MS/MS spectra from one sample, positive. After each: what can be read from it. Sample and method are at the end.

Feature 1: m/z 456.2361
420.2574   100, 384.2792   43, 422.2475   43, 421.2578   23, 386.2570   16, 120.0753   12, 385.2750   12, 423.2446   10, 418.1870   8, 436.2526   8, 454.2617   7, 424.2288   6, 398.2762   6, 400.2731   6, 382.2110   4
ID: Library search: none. No formula scored well. Precursor loses H2S to 422.2475, HCl to 420.2574. tR 273 s.

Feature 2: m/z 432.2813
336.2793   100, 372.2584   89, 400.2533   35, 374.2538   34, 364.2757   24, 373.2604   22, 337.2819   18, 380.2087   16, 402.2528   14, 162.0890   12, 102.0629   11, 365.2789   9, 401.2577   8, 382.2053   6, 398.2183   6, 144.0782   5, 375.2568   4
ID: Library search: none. No formula scored well. Precursor loses CH4O to 400.2533, C2H4O2 to 372.2584. tR 264 s.

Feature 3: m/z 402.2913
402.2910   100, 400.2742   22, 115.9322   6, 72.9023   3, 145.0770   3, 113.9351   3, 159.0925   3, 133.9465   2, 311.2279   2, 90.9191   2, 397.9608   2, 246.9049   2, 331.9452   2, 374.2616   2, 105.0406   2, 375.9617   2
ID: Tentative composition C27H36N3+. A better scan would help confirm this. tR 224 s.

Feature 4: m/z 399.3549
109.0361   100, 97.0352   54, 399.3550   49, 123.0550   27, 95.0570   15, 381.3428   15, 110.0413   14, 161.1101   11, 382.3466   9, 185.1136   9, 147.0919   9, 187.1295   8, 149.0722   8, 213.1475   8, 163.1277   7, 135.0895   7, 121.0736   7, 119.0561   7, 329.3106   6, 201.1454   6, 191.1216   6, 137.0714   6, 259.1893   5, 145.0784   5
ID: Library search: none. No formula scored well. Precursor loses H2O to 381.3428. By mass alone: 147.0919 C9H11N2+, 137.0714 C7H9N2O+, 123.0550 C6H7N2O+. tR 435 s.

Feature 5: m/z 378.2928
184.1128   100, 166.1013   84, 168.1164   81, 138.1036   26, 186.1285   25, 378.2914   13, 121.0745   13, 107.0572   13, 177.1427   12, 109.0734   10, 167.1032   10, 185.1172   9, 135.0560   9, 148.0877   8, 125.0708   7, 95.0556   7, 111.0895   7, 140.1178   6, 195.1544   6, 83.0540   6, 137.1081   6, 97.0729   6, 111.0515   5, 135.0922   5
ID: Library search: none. No formula scored well. By mass alone: 140.1178 C7H14N3+, 135.0922 C8H11N2+, 125.0708 C6H9N2O+. tR 256 s.

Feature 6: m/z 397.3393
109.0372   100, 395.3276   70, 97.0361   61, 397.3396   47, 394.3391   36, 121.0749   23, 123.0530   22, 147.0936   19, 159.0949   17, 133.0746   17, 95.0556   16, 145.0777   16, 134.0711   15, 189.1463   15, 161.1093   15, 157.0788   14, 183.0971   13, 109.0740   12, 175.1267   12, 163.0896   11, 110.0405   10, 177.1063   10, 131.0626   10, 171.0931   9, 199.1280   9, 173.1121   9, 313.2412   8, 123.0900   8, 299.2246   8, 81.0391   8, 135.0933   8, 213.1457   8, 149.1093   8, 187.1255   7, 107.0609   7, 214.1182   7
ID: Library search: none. No formula scored well. By mass alone: 134.0711 C7H8N3+, 107.0609 C6H7N2+. tR 406 s.

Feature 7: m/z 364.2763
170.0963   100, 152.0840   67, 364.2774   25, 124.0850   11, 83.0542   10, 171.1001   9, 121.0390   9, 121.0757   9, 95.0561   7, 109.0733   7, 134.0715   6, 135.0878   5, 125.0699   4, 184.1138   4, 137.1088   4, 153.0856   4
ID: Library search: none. No formula scored well. By mass alone: 170.0963 C12H12N+, 134.0715 C7H8N3+, 121.0757 C7H9N2+. tR 209 s.

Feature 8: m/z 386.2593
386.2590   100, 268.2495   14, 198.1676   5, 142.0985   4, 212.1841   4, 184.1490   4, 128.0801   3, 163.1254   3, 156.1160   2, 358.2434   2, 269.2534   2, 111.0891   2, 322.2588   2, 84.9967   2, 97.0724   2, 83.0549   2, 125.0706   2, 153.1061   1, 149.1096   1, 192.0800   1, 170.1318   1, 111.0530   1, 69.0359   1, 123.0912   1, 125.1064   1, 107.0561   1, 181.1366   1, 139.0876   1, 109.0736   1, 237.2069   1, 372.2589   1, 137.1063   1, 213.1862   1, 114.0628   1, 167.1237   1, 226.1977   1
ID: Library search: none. No formula scored well. By mass alone: 125.0706 C6H9N2O+, 123.0912 C7H11N2+. tR 209 s.

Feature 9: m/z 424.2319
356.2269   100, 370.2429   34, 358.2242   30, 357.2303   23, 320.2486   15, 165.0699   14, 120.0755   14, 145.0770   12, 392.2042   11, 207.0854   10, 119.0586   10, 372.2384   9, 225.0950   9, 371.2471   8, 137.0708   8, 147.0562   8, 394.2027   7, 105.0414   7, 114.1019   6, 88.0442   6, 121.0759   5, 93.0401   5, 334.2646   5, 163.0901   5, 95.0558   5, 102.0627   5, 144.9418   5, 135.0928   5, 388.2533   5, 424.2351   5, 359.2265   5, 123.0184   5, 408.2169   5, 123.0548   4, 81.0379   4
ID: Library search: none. No formula scored well. Precursor loses CH4O to 392.2042. By mass alone: 137.0708 C7H9N2O+, 121.0759 C7H9N2+. tR 177 s.

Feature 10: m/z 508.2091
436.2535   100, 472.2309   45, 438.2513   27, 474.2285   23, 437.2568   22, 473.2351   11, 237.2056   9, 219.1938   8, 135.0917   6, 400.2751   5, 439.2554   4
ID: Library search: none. No formula scored well. Precursor loses HCl to 472.2309. By mass alone: 135.0917 C8H11N2+. tR 249 s.

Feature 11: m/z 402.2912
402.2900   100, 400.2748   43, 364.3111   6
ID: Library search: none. Formula candidates: C27H36N3+, score 0.45. tR 260 s.

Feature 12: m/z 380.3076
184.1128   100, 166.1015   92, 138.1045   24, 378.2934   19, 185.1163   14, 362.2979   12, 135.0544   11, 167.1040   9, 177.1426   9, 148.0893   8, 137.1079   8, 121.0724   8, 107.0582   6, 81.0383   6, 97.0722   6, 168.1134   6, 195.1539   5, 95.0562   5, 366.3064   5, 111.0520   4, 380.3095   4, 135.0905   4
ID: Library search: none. No formula scored well. By mass alone: 168.1134 C8H14N3O+, 137.1079 C8H13N2+. tR 226 s.

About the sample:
Source: Moorena bouillonii
MS platform: impact HD
Run details: setting: American Samoa; shrimp association: shrimp; latitude and longitude as deposited: 14.33 S, 170.80 W; material: cyanobacterial biomass; extract: dichloromethane-methanol (2:1)
Study: Moorena bouillonii extracts
